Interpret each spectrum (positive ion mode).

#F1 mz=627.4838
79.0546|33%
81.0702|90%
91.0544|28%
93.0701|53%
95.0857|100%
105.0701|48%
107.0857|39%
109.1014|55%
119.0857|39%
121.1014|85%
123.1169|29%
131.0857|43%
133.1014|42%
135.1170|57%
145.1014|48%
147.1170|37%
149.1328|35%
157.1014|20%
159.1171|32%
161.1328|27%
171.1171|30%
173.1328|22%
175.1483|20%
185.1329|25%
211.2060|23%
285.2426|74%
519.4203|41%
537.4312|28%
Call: Ion formula probably C36H67O8+. Confidence 0.50. Retention time: 566 s.
Peak assignments: 79.0546 C6H7+ | 81.0702 C6H9+ | 91.0544 C7H7+ | 93.0701 C7H9+ | 95.0857 C7H11+ | 105.0701 C8H9+ | 107.0857 C8H11+ | 109.1014 C8H13+ | 119.0857 C9H11+ | 121.1014 C9H13+ | 123.1169 C9H15+ | 131.0857 C10H11+ | 135.1170 C10H15+ | 145.1014 C11H13+ | 147.1170 C11H15+ | 149.1328 C11H17+ | 157.1014 C12H13+ | 159.1171 C12H15+ | 161.1328 C12H17+ | 171.1171 C13H15+ | 173.1328 C13H17+ | 175.1483 C13H19+ | 185.1329 C14H17+ | 211.2060 C14H27O+ | 285.2426 C17H33O3+ | 537.4312 C36H57O3+ loss of H10O5

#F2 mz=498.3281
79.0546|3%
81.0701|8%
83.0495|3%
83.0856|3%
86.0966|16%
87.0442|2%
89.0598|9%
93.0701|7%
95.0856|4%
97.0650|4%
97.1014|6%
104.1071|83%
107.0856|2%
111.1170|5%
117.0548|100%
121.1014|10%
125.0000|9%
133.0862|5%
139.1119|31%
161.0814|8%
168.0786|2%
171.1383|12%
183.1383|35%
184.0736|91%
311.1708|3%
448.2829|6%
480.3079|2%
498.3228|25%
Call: Low-mass fragments fit 171.1383 C10H19O2+, 161.0814 C7H13O4+, 139.1119 C9H15O+, 121.1014 C9H13+, 117.0548 C5H9O3+, 111.1170 C8H15+, 104.1071 C5H14NO+, 97.1014 C7H13+, 93.0701 C7H9+, 89.0598 C4H9O2+, 86.0966 C5H12N+, 81.0701 C6H9+. Often a marker: 104.1071 (choline); isomers are possible. Retention time: 565 s.

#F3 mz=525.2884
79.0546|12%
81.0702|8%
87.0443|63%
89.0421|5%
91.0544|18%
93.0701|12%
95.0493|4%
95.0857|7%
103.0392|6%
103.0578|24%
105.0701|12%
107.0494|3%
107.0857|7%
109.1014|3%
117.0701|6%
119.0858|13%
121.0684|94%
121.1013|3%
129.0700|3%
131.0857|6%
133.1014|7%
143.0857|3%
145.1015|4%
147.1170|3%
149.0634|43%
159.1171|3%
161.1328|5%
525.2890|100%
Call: Ranked ion formulas (unconfirmed): C28H45O7S+, score 0.73. Top candidate: [M+H]+ of C28H44O7S. If C28H45O7S+: fragments: 161.1328 C12H17+, 149.0634 C6H13O2S+, 145.1015 C11H13+, 131.0857 C10H11+, 121.0684 C5H13OS+, 119.0858 C9H11+, 117.0701 C9H9+, 107.0857 C8H11+, 105.0701 C8H9+, 103.0578 C5H11S+, 103.0392 C4H7O3+, 95.0857 C7H11+, 95.0493 C6H7O+, 93.0701 C7H9+, 91.0544 C7H7+, 89.0421 C4H9S+, 87.0443 C4H7O2+, 81.0702 C6H9+, 79.0546 C6H7+. Retention time: 574 s.

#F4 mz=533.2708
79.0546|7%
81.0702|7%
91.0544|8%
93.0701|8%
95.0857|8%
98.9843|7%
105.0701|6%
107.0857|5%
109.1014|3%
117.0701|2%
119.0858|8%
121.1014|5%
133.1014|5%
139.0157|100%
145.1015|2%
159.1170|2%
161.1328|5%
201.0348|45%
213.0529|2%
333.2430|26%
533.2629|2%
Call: Low-mass fragments fit 161.1328 C12H17+, 119.0858 C9H11+, 105.0701 C8H9+, 95.0857 C7H11+, 93.0701 C7H9+, 91.0544 C7H7+, 81.0702 C6H9+, 79.0546 C6H7+. Ranked ion formulas (unconfirmed): C26H46O7PS+, score 0.09. Retention time: 564 s.

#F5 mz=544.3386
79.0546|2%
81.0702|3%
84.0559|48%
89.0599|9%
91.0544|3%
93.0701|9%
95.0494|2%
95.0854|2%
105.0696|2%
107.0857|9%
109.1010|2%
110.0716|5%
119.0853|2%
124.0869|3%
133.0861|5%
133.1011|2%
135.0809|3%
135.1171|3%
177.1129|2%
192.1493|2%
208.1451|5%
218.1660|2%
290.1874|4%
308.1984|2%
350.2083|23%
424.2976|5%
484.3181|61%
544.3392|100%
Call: Ion C30H46N3O6+, likely [M+H]+ of C30H45N3O6; structure open. Confidence 0.85. Retention time: 575 s.
Peak assignments: 81.0702 C6H9+ | 84.0559 C3H6N3+ | 91.0544 C7H7+ | 93.0701 C7H9+ | 107.0857 C8H11+ | 110.0716 C5H8N3+ | 124.0869 C6H10N3+ | 135.0809 C9H11O+ | 135.1171 C10H15+ | 208.1451 C11H18N3O+ | 290.1874 C16H24N3O2+ | 350.2083 C18H28N3O4+ | 424.2976 C26H38N3O2+ | 484.3181 C28H42N3O4+ loss of C2H4O2 | 544.3392 precursor

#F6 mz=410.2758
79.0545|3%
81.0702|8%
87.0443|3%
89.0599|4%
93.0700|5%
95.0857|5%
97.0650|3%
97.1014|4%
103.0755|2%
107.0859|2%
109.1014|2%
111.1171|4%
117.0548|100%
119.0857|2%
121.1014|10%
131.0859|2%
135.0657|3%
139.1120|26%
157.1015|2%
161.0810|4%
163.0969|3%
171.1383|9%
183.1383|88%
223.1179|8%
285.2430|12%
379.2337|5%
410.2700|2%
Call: Ion C19H40NO8+, likely [M+NH4]+ of C19H36O8; structure open. Confidence 0.86. Retention time: 568 s.
Peak assignments: 81.0702 C6H9+ | 93.0700 C7H9+ | 95.0857 C7H11+ | 97.1014 C7H13+ | 111.1171 C8H15+ | 117.0548 C5H9O3+ | 121.1014 C9H13+ | 139.1120 C9H15O+ | 171.1383 C10H19O2+ | 183.1383 C11H19O2+ | 223.1179 C9H19O6+ | 285.2430 C17H33O3+ | 379.2337 C18H35O8+ loss of CH5N

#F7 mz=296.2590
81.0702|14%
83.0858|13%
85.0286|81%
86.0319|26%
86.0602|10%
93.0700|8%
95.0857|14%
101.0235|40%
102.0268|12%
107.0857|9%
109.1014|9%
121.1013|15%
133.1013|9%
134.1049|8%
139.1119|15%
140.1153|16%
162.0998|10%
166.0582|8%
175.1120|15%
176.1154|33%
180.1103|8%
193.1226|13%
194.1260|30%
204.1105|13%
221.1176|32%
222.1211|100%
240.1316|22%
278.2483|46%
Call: Ion C18H34NO2+, likely [M+H]+ of C18H33NO2; structure open. Much of the strong signal is not assigned to this ion. Retention time: 576 s.

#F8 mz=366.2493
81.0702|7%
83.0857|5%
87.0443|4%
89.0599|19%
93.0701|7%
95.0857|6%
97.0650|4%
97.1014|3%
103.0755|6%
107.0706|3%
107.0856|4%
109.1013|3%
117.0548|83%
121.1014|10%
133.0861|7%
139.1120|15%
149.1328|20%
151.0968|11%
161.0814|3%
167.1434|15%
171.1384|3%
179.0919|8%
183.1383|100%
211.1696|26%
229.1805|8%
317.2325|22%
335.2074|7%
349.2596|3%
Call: Ion C17H36NO7+, likely [M+NH4]+ of C17H32O7; structure open. Likely class: Carboxylic acids and derivatives. A better scan would help confirm this. Confidence 0.93. Retention time: 571 s.
Peak assignments: 81.0702 C6H9+ | 83.0857 C6H11+ | 87.0443 C4H7O2+ | 89.0599 C4H9O2+ | 93.0701 C7H9+ | 95.0857 C7H11+ | 97.0650 C6H9O+ | 103.0755 C5H11O2+ | 107.0856 C8H11+ | 117.0548 C5H9O3+ | 121.1014 C9H13+ | 139.1120 C9H15O+ | 149.1328 C11H17+ | 151.0968 C6H15O4+ | 167.1434 C11H19O+ | 179.0919 C7H15O5+ | 183.1383 C11H19O2+ | 229.1805 C13H25O3+ | 335.2074 C16H31O7+ loss of CH5N

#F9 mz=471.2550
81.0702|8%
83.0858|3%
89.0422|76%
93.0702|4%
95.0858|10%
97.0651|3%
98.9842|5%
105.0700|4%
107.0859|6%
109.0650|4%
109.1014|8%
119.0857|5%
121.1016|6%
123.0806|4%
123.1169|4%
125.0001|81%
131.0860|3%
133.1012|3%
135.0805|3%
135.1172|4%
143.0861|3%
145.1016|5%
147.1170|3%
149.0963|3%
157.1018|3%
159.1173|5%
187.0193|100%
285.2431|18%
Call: Low-mass fragments fit 121.1016 C9H13+, 109.1014 C8H13+, 107.0859 C8H11+, 95.0858 C7H11+, 81.0702 C6H9+. Retention time: 576 s.

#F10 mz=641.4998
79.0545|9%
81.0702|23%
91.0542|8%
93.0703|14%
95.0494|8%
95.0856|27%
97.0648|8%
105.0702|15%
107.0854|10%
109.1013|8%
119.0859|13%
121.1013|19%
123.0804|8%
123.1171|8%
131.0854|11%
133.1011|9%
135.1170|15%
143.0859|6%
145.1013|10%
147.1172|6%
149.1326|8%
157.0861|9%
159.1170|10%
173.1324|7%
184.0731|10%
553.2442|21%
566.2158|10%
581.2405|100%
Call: Ion C37H69O8+, likely [M+H]+ of C37H68O8; structure open. A better scan would help confirm this. Confidence 0.83. Retention time: 563 s.
Peak assignments: 79.0545 C6H7+ | 81.0702 C6H9+ | 91.0542 C7H7+ | 93.0703 C7H9+ | 95.0494 C6H7O+ | 95.0856 C7H11+ | 97.0648 C6H9O+ | 105.0702 C8H9+ | 107.0854 C8H11+ | 109.1013 C8H13+ | 119.0859 C9H11+ | 121.1013 C9H13+ | 123.0804 C8H11O+ | 123.1171 C9H15+ | 131.0854 C10H11+ | 135.1170 C10H15+ | 143.0859 C11H11+ | 145.1013 C11H13+ | 147.1172 C11H15+ | 149.1326 C11H17+ | 157.0861 C8H13O3+ | 159.1170 C12H15+ | 173.1324 C13H17+

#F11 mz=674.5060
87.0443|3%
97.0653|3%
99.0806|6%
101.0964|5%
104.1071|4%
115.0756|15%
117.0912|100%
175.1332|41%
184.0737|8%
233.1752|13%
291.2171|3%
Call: Likely PPG (11), CC(O)COC(C)COC(C)COC(C)COC(C)COC(C)COC(C)COC(C)COC(C)COC(C)COC(C)CO (C33H68O12, [M+NH4]+). Likely class: Organooxygen compounds. Confidence 0.71. Retention time: 570 s.
Possible structures for C33H68O12 [M+NH4]+ (probability): PPG (11), CC(O)COC(C)COC(C)COC(C)COC(C)COC(C)COC(C)COC(C)COC(C)COC(C)COC(C)CO 71% | not listed 29%
Peak assignments: 99.0806 C6H11O+ | 101.0964 C6H13O+ | 115.0756 C6H11O2+ | 117.0912 C6H13O2+ | 175.1332 C9H19O3+ | 233.1752 C12H25O4+

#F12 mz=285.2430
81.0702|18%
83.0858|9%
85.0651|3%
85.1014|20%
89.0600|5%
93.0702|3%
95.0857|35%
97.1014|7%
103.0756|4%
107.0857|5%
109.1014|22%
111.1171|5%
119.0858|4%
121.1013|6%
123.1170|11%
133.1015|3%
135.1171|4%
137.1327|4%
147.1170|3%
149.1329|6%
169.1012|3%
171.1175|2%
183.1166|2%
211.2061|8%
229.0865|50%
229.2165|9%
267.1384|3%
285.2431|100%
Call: The ion is C17H33O3+. May be an in-source fragment. Confidence 1.00. Retention time: 576 s.
Peak assignments: 81.0702 C6H9+ | 83.0858 C6H11+ | 85.0651 C5H9O+ | 85.1014 C6H13+ | 93.0702 C7H9+ | 95.0857 C7H11+ | 97.1014 C7H13+ | 103.0756 C5H11O2+ | 107.0857 C8H11+ | 109.1014 C8H13+ | 111.1171 C8H15+ | 119.0858 C9H11+ | 121.1013 C9H13+ | 123.1170 C9H15+ | 135.1171 C10H15+ | 137.1327 C10H17+ | 147.1170 C11H15+ | 149.1329 C11H17+ | 211.2061 C14H27O+ loss of C3H6O2 | 229.2165 C14H29O2+ loss of C3H4O | 285.2431 precursor

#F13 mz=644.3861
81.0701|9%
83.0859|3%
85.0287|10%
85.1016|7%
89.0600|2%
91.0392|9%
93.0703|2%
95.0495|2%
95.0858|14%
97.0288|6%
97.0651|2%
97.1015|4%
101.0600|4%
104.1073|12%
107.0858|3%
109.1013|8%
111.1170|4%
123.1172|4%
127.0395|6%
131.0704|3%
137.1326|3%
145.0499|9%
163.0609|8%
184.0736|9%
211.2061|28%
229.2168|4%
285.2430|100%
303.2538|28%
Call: Ion formula probably C29H58NO14+. Retention time: 577 s.
Peak assignments: 81.0701 C6H9+ | 85.0287 C4H5O2+ | 85.1016 C6H13+ | 91.0392 C3H7O3+ | 95.0858 C7H11+ | 97.0288 C5H5O2+ | 109.1013 C8H13+ | 123.1172 C9H15+ | 127.0395 C6H7O3+ | 145.0499 C6H9O4+ | 163.0609 C6H11O5+ | 211.2061 C14H27O+ | 229.2168 C14H29O2+ | 285.2430 C17H33O3+ | 303.2538 C17H35O4+

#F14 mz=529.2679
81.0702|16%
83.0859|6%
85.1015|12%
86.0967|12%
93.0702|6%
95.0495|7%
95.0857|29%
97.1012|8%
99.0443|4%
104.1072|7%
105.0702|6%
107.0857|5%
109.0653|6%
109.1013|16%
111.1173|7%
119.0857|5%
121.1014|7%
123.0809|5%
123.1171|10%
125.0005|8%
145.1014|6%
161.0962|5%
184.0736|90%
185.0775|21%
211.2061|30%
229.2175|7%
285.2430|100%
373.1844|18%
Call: Low-mass fragments fit 145.1014 C11H13+, 123.1171 C9H15+, 123.0809 C8H11O+, 121.1014 C9H13+, 119.0857 C9H11+, 111.1173 C8H15+, 109.1013 C8H13+, 109.0653 C7H9O+, 105.0702 C8H9+, 104.1072 C5H14NO+, 97.1012 C7H13+, 95.0857 C7H11+, 95.0495 C6H7O+, 93.0702 C7H9+, 86.0967 C5H12N+, 85.1015 C6H13+, 83.0859 C6H11+, 81.0702 C6H9+. Retention time: 571 s.

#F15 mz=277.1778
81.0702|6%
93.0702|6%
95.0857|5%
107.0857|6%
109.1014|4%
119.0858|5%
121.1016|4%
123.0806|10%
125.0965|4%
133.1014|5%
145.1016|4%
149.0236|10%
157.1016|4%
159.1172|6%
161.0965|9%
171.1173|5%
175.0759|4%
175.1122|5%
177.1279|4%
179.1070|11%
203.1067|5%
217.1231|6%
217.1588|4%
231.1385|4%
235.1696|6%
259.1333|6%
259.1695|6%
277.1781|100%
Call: Ion formula probably C15H26NaO3+. Confidence 0.64. Retention time: 557 s.
Peak assignments: 81.0702 C6H9+ | 93.0702 C7H9+ | 95.0857 C7H11+ | 107.0857 C8H11+ | 109.1014 C8H13+ | 119.0858 C9H11+ | 121.1016 C9H13+ | 123.0806 C8H11O+ | 125.0965 C8H13O+ | 145.1016 C11H13+ | 157.1016 C12H13+ | 159.1172 C12H15+ | 171.1173 C13H15+ | 175.1122 C12H15O+ | 177.1279 C12H17O+ | 179.1070 C11H15O2+ loss of C4H11NaO | 217.1588 C15H21O+ loss of H5NaO2 | 235.1696 C15H23O2+ loss of H3NaO | 277.1781 precursor

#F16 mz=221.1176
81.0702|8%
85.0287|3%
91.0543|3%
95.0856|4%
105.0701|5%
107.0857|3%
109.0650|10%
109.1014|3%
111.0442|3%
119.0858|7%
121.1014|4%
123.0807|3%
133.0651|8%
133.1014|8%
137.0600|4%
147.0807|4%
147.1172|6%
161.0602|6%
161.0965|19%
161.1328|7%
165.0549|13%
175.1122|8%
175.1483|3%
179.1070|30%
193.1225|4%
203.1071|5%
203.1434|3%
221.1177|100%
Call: The ion is C13H17O3+. A better scan would help confirm this. Confidence 0.98. Retention time: 575 s.
Peak assignments: 81.0702 C6H9+ | 85.0287 C4H5O2+ | 91.0543 C7H7+ | 95.0856 C7H11+ | 105.0701 C8H9+ | 107.0857 C8H11+ | 109.0650 C7H9O+ | 109.1014 C8H13+ | 111.0442 C6H7O2+ | 119.0858 C9H11+ | 121.1014 C9H13+ | 123.0807 C8H11O+ loss of C5H6O2 | 133.0651 C9H9O+ loss of C4H8O2 | 137.0600 C8H9O2+ loss of C5H8O | 147.0807 C10H11O+ loss of C3H6O2 | 147.1172 C11H15+ loss of C2H2O3 | 161.0602 C10H9O2+ loss of C3H8O | 161.0965 C11H13O+ loss of C2H4O2 | 165.0549 C9H9O3+ loss of C4H8 | 175.1122 C12H15O+ loss of CH2O2 | 179.1070 C11H15O2+ loss of C2H2O | 193.1225 C12H17O2+ loss of CO | 203.1071 C13H15O2+ loss of H2O | 221.1177 precursor

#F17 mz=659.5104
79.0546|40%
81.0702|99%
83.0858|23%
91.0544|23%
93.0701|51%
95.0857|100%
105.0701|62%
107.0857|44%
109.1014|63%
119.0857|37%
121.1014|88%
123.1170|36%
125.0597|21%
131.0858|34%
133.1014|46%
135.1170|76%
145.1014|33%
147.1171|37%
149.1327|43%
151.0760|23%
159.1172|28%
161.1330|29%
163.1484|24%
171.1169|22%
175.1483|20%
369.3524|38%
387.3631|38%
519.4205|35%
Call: Ion formula probably C37H71O9+. Another ion of the same compound would help confirm this. Confidence 0.76. Retention time: 562 s.
Peak assignments: 79.0546 C6H7+ | 81.0702 C6H9+ | 83.0858 C6H11+ | 91.0544 C7H7+ | 93.0701 C7H9+ | 95.0857 C7H11+ | 105.0701 C8H9+ | 107.0857 C8H11+ | 109.1014 C8H13+ | 119.0857 C9H11+ | 121.1014 C9H13+ | 123.1170 C9H15+ | 125.0597 C7H9O2+ | 131.0858 C10H11+ | 135.1170 C10H15+ | 145.1014 C11H13+ | 147.1171 C11H15+ | 149.1327 C11H17+ | 151.0760 C9H11O2+ | 159.1172 C12H15+ | 161.1330 C12H17+ | 163.1484 C12H19+ | 171.1169 C13H15+ | 175.1483 C13H19+

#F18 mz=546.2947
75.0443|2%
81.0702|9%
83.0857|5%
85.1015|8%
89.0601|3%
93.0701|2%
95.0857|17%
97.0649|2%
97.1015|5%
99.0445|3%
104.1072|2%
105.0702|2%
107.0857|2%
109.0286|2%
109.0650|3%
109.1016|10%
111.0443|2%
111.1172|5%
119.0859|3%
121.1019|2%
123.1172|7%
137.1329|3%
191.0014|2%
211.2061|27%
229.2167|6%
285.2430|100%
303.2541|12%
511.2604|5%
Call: Tentatively the lipid SQMG 14:0 (C23H44O11S, [M+NH4]+). Confidence 0.65. Retention time: 570 s.
Peak assignments: 81.0702 C6H9+ | 83.0857 C6H11+ | 85.1015 C6H13+ | 95.0857 C7H11+ | 97.1015 C7H13+ | 109.1016 C8H13+ | 111.1172 C8H15+ | 123.1172 C9H15+ | 211.2061 C14H27O+ | 229.2167 C14H29O2+ | 285.2430 C17H33O3+ | 303.2541 C17H35O4+

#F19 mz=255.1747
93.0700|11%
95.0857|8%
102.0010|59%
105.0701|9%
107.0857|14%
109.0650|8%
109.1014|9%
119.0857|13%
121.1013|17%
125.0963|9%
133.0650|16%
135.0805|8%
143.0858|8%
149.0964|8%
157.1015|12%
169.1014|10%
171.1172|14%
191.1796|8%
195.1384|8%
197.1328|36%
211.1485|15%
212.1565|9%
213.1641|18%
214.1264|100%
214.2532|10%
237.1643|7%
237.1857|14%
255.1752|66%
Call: The ion is C18H23O+. Retention time: 569 s.

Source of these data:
Source given for the study: environmental samples
Mass spectrometer: Q Exactive
Preparation in this study: Water and aerosol filter extracts cleaned up by PPL solid-phase extraction, analysed by non-targeted LC-MS/MS on a Q Exactive.
Material: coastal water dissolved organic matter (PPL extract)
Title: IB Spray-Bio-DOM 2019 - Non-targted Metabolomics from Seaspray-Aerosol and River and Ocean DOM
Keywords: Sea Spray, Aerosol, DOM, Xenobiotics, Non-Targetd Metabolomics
